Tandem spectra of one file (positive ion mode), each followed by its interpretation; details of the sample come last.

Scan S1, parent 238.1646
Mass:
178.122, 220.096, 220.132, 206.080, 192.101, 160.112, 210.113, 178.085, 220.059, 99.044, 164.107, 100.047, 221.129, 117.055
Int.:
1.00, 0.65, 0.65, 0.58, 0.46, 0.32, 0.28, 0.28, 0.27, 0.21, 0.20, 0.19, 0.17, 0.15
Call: Not annotated. Eluted at 3.0 min.

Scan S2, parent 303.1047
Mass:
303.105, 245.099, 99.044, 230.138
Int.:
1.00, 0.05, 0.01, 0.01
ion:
C11H20NaO8+ (precursor), C9H18NaO6+ loss of C2H2O2, C5H7O2+, -
Call: Ion formula probably C11H20NaO8+. Eluted at 3.1 min.

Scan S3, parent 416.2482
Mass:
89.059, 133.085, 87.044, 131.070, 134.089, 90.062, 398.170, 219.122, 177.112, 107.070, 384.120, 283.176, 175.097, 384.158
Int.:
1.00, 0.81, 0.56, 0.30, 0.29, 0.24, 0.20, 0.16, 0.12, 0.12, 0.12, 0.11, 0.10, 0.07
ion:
C4H9O2+, C6H13O3+, C4H7O2+, C6H11O3+, -, -, -, C10H19O5+ loss of C7H19NO5, C8H17O4+, C4H11O3+, -, C15H25NO4+•, -, -
Call: Ion formula probably C17H38NO10+. A better scan would help confirm this. Eluted at 3.1 min.

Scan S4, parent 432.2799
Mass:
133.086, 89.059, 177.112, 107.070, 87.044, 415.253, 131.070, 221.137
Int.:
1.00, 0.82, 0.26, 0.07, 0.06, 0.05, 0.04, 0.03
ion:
C6H13O3+ (piece *CCOCCOCCO), C4H9O2+ (piece *CCOCCO), C8H17O4+ (piece *CCOCCOCCOCCO), C4H11O3+ (piece *OCCOCCO), C4H7O2+, C18H39O10+ loss of NH3, -, -
Call: [M+NH4]+ of C18H38O10, probably Nonaethylene glycol, OCCOCCOCCOCCOCCOCCOCCOCCOCCO. Likely class: Organooxygen compounds. Eluted at 3.1 min.
Possible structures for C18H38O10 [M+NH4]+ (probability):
Nonaethylene glycol, OCCOCCOCCOCCOCCOCCOCCOCCOCCO, p=0.88
other, p=0.12

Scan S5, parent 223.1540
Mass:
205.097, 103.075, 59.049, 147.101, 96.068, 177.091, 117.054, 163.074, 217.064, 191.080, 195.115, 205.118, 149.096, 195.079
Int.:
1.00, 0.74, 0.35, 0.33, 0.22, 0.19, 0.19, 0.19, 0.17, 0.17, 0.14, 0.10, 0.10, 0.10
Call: By mass alone: 147.101 C7H15O3+, 103.075 C5H11O2+, 59.049 C3H7O+. Eluted at 3.2 min.

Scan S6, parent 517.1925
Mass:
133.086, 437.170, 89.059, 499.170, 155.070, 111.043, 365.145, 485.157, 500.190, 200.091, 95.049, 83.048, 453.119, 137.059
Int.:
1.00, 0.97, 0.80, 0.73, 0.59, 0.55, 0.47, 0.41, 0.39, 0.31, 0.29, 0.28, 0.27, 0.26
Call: Tentative formulas, best first: C24H29N4O9+, score 0.08. By mass alone: 155.070 C8H11O3+, 133.086 C6H13O3+, 111.043 C6H7O2+, 95.049 C6H7O+, 89.059 C4H9O2+, 83.048 C5H7O+. Eluted at 3.2 min.

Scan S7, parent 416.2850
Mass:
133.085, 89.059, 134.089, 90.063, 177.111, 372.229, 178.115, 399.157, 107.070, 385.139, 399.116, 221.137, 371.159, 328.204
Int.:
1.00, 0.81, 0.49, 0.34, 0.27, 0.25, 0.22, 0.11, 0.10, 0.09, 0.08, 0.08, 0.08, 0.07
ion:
C6H13O3+, C4H9O2+, -, -, C8H17O4+, -, -, -, C4H11O3+, -, -, C10H21O5+ loss of C8H21NO4, -, -
Call: Ion C18H42NO9+, likely [M+NH4]+ of C18H38O9; structure open. Likely class: Organooxygen compounds. Eluted at 3.2 min.
Possible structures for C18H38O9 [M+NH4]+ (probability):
3,6,9,12,15,18,21,24-octaoxahexacosan-1-ol, CCOCCOCCOCCOCCOCCOCCOCCOCCO, p=0.48
OCCOCCOCCOCCCCOCCOCCOCCOCCO, p=0.06
other, p=0.46

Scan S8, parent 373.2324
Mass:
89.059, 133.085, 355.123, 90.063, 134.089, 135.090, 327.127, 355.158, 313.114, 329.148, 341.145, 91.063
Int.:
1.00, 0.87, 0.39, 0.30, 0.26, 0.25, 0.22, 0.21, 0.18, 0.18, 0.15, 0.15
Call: By mass alone: 133.085 C6H13O3+, 89.059 C4H9O2+. Eluted at 3.2 min.

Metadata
Source given for the study: environmental samples
MS platform: LTQ Orbitrap Elite
Study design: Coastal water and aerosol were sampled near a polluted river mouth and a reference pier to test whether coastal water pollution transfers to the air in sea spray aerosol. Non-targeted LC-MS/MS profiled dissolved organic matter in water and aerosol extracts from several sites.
Material: seawater or river water
Site: Imperial Beach
Setting: surf zone
Latitude and longitude as deposited: 32.58 N, 117.13 W
Extract: PPL solid-phase extraction
Method: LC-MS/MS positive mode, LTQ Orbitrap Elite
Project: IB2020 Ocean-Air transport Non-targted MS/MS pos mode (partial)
